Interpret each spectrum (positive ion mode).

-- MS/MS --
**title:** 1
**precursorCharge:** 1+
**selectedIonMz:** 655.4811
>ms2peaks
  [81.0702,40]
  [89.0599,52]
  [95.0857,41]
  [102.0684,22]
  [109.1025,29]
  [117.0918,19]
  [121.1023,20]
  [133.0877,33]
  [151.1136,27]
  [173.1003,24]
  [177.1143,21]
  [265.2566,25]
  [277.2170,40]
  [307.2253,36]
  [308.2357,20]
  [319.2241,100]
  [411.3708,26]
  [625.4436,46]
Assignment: By mass alone: 117.0918 C6H13O2+, 95.0857 C7H11+, 89.0599 C4H9O2+, 81.0702 C6H9+. Eluted at 6.6 min.

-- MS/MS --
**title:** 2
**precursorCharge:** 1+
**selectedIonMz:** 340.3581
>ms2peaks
  [83.9429,2]
  [88.0763,10] [C4H10NO+]
  [102.0923,4] [C5H12NO+]
  [225.9351,3]
  [283.2672,3]
  [340.3581,100] [precursor]
Assignment: Tentatively 4-octadecylmorpholine, CCCCCCCCCCCCCCCCCCN1CCOCC1 or a related isomer (C22H45NO, [M+H]+). (p = 0.50). Eluted at 6.7 min.
Candidates for C22H45NO [M+H]+, with the chance of each: 4-octadecylmorpholine, CCCCCCCCCCCCCCCCCCN1CCOCC1 0.42; Docosanamide, CCCCCCCCCCCCCCCCCCCCCC(N)=O 0.15; 4-(16-methylheptadecyl)morpholine, CC(C)CCCCCCCCCCCCCCCN1CCOCC1 0.06; not listed 0.37

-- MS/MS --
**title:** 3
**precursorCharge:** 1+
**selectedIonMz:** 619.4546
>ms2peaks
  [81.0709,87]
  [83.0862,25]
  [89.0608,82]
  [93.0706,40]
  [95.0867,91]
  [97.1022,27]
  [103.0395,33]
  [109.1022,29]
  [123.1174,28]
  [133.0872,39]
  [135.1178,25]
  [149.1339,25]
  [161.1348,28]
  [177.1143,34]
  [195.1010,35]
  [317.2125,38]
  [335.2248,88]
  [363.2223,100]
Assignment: Best ion formula, uncertain: C35H64NaO7+. Eluted at 6.6 min.

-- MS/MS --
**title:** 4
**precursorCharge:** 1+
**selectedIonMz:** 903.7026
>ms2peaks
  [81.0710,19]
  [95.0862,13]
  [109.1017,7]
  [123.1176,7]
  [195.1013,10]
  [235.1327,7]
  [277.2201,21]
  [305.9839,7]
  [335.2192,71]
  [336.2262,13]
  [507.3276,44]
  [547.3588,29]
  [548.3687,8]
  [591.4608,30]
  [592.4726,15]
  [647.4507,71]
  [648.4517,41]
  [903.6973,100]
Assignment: By mass alone: 123.1176 C9H15+, 109.1017 C8H13+, 95.0862 C7H11+. Eluted at 7.0 min.

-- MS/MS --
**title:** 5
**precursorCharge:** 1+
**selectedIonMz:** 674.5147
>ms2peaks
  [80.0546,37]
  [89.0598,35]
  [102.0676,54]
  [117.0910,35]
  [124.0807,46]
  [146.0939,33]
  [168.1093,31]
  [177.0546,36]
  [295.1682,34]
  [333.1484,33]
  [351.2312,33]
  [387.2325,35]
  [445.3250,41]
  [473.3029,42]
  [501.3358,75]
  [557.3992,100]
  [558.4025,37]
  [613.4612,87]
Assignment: By mass alone: 89.0598 C4H9O2+. Eluted at 6.7 min.

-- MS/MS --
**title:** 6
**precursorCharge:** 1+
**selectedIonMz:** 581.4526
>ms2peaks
  [81.0701,14] [C6H9+]
  [93.0709,9] [C7H9+]
  [95.0857,15] [C7H11+]
  [109.1023,9]
  [121.1025,9]
  [177.0573,10]
  [277.2162,42] [C18H29O2+]
  [278.2196,17]
  [281.3005,13]
  [282.2784,50]
  [299.3108,9]
  [300.2953,10]
  [301.2135,100] [C18H30NaO2+]
  [302.2222,15]
  [303.2289,42] [C18H32NaO2+]
  [304.2324,11]
  [309.2421,18]
  [537.5475,10]
Assignment: Tentatively FAHFA 18:2/18:2, CCCCCC=CCC=CCCCCCCCC(=O)OC(C=CCC=CCCCCC)CCCCCCC(=O)O or a related isomer (C36H62O4, [M+Na]+). (p = 0.52). Eluted at 7.0 min.
Candidates for C36H62O4 [M+Na]+, with the chance of each: FAHFA 18:2/18:2, CCCCCC=CCC=CCCCCCCCC(=O)OC(C=CCC=CCCCCC)CCCCCCC(=O)O 0.24; CCCCCC=CCC=CCCCCCCCC(=O)OC(C=CC=CCCCCCCCC(=O)O)CCCCC 0.10; CCC=CCC=CCC=CCCCCCCCC(=O)OC(CC=CCCCCCCCC(=O)O)CCCCCC (in silico) 0.04; not listed 0.62

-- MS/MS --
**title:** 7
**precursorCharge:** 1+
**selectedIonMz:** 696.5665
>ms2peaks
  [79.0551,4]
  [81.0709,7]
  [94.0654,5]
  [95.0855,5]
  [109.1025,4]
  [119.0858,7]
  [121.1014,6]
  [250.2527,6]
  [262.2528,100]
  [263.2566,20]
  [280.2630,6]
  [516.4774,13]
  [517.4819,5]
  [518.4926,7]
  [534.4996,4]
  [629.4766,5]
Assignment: By mass alone: 121.1014 C9H13+, 119.0858 C9H11+, 95.0855 C7H11+, 81.0709 C6H9+. Eluted at 6.4 min.

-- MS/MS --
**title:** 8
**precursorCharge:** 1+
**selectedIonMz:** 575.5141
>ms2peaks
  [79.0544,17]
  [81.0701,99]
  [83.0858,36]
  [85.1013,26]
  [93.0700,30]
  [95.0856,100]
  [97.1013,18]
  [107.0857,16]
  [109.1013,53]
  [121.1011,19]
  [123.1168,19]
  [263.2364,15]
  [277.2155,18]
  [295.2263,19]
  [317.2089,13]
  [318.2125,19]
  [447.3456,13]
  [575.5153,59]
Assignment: By mass alone: 123.1168 C9H15+, 121.1011 C9H13+, 109.1013 C8H13+, 107.0857 C8H11+, 97.1013 C7H13+, 95.0856 C7H11+, 93.0700 C7H9+, 85.1013 C6H13+, 83.0858 C6H11+, 81.0701 C6H9+, 79.0544 C6H7+. Ranked ion formulas (unconfirmed): C36H67N2O3+, score 0.50. Eluted at 6.8 min.

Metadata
Organism or sample type: Zea mays
MS platform: Q-Exactive
Preparation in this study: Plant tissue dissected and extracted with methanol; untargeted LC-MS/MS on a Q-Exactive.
Extract: methanol
Treatment: untreated control
Material: corn plant tissue
Study: Corn-Bacillus Interaction V
Keywords: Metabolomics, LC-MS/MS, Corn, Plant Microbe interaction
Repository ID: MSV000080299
